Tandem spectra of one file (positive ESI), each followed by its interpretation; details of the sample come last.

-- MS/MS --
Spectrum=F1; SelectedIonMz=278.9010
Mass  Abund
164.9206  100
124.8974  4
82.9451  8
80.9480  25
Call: Reads as inorganic or metal-containing ion. Estimated probability 0.80. Elutes at 39 s.

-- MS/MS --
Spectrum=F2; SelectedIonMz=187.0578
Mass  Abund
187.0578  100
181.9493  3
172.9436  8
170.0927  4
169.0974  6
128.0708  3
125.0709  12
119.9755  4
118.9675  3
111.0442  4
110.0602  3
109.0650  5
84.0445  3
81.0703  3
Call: Ion formula probably C6H12NaO5+. A better scan would help confirm this. Elutes at 51 s.

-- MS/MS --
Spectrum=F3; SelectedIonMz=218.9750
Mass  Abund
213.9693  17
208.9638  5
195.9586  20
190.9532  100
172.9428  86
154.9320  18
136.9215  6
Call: Reads as inorganic or metal-containing ion. Estimated probability 0.80. Elutes at 47 s.

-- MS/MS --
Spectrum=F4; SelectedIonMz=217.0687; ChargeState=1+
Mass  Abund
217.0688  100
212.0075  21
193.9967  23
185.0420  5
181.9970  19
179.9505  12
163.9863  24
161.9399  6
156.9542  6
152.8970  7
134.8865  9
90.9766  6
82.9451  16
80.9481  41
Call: Reads as inorganic or metal-containing ion. A better scan would help confirm this. Estimated probability 0.78. Elutes at 41 s.

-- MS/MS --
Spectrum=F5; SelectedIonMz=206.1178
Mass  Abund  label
206.1176  100  C12H16NO2+ precursor
188.1279  10
174.1125  18
170.0813  9
164.9207  9
156.1019  7  C8H14NO2+
128.0706  10  C6H10NO2+
116.0706  6  C5H10NO2+
112.0757  9  C6H10NO+
111.0441  6  C6H7O2+
99.0441  7  C5H7O2+
98.0600  6  C5H8NO+
88.0758  9  C4H10NO+
85.0285  6  C4H5O2+
Call: Ion formula C12H16NO2+; adduct and structure open. A better scan would help confirm this. Estimated probability 0.95. Elutes at 45 s.

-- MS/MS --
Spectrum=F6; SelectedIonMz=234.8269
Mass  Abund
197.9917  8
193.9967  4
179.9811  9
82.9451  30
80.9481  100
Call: Reads as inorganic or metal-containing ion. Estimated probability 0.80. Elutes at 40 s.

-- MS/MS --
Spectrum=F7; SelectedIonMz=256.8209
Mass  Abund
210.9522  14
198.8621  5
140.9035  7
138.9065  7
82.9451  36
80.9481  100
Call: Reads as inorganic or metal-containing ion. Estimated probability 0.80. Elutes at 40 s.

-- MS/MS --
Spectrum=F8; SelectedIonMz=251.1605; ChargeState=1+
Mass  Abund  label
233.0544  11
206.9821  20
206.1010  12
188.0918  84  C8H14NO4+
174.0764  14  C7H12NO4+
170.0813  100  C8H12NO3+
156.0648  13  C7H10NO3+
155.0192  9
128.0707  28  C6H10NO2+
126.0551  23  C6H8NO2+
111.0441  42  C6H7O2+
104.9678  15
97.0284  15  C5H5O2+
85.0285  12  C4H5O2+
Call: Likely formula C10H19NO5 ([M+NH4]+, ion C10H23N2O5+). Estimated probability 0.76. Elutes at 52 s.

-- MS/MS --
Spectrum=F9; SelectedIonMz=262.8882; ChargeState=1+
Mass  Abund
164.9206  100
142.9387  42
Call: Reads as inorganic or metal-containing ion. Estimated probability 0.80. Elutes at 45 s.

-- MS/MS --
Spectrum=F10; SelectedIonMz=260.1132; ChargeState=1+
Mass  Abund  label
242.1366  7
242.1021  42  C11H16NO5+
224.0903  5
210.0758  6  C10H12NO4+
201.1135  74
200.0917  6  C9H14NO4+
192.0652  6  C10H10NO3+
172.9430  5
169.0498  10  C8H9O4+
165.0548  7  C9H9O3+
153.0183  12
125.0234  9  C6H5O3+
88.0759  100  C4H10NO+
84.0446  12  C4H6NO+
Call: Ion formula probably C11H18NO6+. Estimated probability 0.75. Elutes at 55 s.

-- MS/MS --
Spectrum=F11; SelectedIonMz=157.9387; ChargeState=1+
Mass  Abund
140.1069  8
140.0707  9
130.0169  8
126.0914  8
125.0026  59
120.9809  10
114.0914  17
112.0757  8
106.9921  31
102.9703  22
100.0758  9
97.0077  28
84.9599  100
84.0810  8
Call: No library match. Formula: undetermined. Elutes at 39 s.

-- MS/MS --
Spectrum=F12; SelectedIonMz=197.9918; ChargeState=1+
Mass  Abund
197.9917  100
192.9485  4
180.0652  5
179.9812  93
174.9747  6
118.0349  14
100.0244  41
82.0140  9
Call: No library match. Formula: undetermined. Precursor loses H2O to 179.9812, SO3 to 118.0349. Elutes at 50 s.

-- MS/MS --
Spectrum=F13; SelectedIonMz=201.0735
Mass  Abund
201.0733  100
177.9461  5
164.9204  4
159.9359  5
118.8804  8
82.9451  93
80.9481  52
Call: Ion formula probably C7H14NaO5+. The call may need more than this one scan. Much of the strong signal is not assigned to this ion. Elutes at 42 s.

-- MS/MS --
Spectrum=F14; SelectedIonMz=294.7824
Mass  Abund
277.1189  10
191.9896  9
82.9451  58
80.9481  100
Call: Reads as inorganic or metal-containing ion. Estimated probability 0.80. Elutes at 43 s.

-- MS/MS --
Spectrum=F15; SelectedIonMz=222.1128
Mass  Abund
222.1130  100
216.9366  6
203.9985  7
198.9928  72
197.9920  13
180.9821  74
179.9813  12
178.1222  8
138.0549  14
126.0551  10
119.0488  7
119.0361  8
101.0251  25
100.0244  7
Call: Ion formula probably C12H16NO3+. A better scan would help confirm this. Elutes at 46 s.

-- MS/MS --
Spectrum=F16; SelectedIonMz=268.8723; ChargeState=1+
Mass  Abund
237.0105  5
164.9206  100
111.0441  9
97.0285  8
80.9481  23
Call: Reads as inorganic or metal-containing ion. Estimated probability 0.80. Elutes at 45 s.

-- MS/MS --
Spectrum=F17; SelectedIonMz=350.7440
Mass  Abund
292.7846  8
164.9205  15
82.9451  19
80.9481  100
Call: Reads as inorganic or metal-containing ion. Estimated probability 0.80. Elutes at 43 s.

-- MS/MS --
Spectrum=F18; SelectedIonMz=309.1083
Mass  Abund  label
309.1089  100  C14H17N2O6+ precursor
292.1250  3
292.0801  3
291.1340  12
291.0975  33  C14H15N2O5+
273.0876  10  C14H13N2O4+
265.1189  6  C13H17N2O4+
263.1029  9  C13H15N2O4+
247.1073  8  C13H15N2O3+
245.0929  5  C13H13N2O3+
231.0776  3
221.0932  3
219.1140  4
124.1122  4  C8H14N+
Call: Likely formula C14H16N2O6 ([M+H]+, ion C14H17N2O6+). Estimated probability 0.90. Elutes at 62 s.
Structure candidates for C14H16N2O6 [M+H]+, most likely first: Indicaxanthin, O=C([O-])C1=CC(=CC=[N+]2CCCC2C(=O)O)CC(C(=O)O)N1, p=0.10; something else, p=0.90

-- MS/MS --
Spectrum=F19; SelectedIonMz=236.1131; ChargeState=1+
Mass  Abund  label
218.1022  14  C9H16NO5+
204.0868  36  C8H14NO5+
200.0915  9  C9H14NO4+
186.0762  36  C8H12NO4+
168.0655  25  C8H10NO3+
158.0813  9  C7H12NO3+
144.0656  50  C6H10NO3+
140.0706  7  C7H10NO2+
138.0550  91  C7H8NO2+
126.0550  100  C6H8NO2+
98.0601  15  C5H8NO+
97.0285  15  C5H5O2+
96.0444  13  C5H6NO+
84.0445  37  C4H6NO+
Call: [M+H]+ of C9H17NO6; probably Methyl 2-acetamido-2-deoxy-glucopyranoside, COC1OC(CO)C(O)C(O)C1NC(C)=O or a near isomer. Likely class: Organooxygen compounds. Estimated probability 0.78. Elutes at 53 s.

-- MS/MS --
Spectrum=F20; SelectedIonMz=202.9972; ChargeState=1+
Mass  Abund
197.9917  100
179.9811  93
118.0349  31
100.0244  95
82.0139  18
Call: Probably not a sample metabolite as such: magnesium adduct ion, MgC4H7N2O4S+. Estimated probability 0.50. Elutes at 49 s.

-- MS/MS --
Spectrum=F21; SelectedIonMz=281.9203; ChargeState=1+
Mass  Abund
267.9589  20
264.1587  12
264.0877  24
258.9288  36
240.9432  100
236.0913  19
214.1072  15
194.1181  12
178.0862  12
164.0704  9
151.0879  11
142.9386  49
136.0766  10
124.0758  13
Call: Reads as inorganic or metal-containing ion. Estimated probability 0.80. Elutes at 46 s.

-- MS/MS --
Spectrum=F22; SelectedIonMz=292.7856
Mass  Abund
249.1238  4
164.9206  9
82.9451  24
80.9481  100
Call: Reads as inorganic or metal-containing ion. Estimated probability 0.80. Elutes at 40 s.

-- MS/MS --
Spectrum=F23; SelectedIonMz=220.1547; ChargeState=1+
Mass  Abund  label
220.1538  100  C10H22NO4+ precursor
202.1072  11
188.1277  6  C9H18NO3+
184.0970  8
176.0821  7
170.0813  12
142.0864  10  C7H12NO2+
128.0706  14
125.0599  7  C7H9O2+
111.0441  9  C6H7O2+
110.0601  7  C6H8NO+
99.0441  9  C5H7O2+
85.0285  12  C4H5O2+
83.0493  10  C5H7O+
Call: Likely formula C10H21NO4 ([M+H]+, ion C10H22NO4+). Estimated probability 0.75. Elutes at 54 s.

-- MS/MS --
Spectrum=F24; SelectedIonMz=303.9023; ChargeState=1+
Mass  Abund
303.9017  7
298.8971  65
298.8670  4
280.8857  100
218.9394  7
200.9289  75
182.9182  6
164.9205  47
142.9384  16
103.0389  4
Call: Reads as inorganic or metal-containing ion. Estimated probability 0.80. Elutes at 47 s.

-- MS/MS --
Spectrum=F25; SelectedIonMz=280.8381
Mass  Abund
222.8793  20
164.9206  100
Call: Reads as inorganic or metal-containing ion. Estimated probability 0.80. Elutes at 44 s.

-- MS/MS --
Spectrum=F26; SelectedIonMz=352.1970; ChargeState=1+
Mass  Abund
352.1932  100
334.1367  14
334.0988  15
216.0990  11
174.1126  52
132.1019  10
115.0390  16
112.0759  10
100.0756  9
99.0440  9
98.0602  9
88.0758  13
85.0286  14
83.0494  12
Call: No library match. Ranked ion formulas (unconfirmed): C15H30NO8+ (score 0.59, explains 81%). If C15H30NO8+: assigned ions: 174.1126 C8H16NO3+, 115.0390 C5H7O3+, 99.0440 C5H7O2+, 85.0286 C4H5O2+, 83.0494 C5H7O+. Elutes at 59 s.

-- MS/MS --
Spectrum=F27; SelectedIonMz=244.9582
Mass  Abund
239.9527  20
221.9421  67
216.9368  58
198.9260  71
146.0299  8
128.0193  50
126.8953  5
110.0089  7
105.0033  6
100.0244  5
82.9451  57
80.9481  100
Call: Reads as inorganic or metal-containing ion. Estimated probability 0.80. Elutes at 38 s.

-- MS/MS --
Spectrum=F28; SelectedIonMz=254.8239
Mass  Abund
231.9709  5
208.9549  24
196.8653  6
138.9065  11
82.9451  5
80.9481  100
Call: Reads as inorganic or metal-containing ion. Estimated probability 0.80. Elutes at 40 s.

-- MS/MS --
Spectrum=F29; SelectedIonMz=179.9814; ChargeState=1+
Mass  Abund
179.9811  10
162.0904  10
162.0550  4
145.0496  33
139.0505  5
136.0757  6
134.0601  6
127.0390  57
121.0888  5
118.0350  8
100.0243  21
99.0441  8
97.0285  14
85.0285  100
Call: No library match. Formula: undetermined. Precursor loses SO3 to 100.0243. Elutes at 53 s.

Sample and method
Source given for the study: environmental samples
Mass spectrometer: Q Exactive
Study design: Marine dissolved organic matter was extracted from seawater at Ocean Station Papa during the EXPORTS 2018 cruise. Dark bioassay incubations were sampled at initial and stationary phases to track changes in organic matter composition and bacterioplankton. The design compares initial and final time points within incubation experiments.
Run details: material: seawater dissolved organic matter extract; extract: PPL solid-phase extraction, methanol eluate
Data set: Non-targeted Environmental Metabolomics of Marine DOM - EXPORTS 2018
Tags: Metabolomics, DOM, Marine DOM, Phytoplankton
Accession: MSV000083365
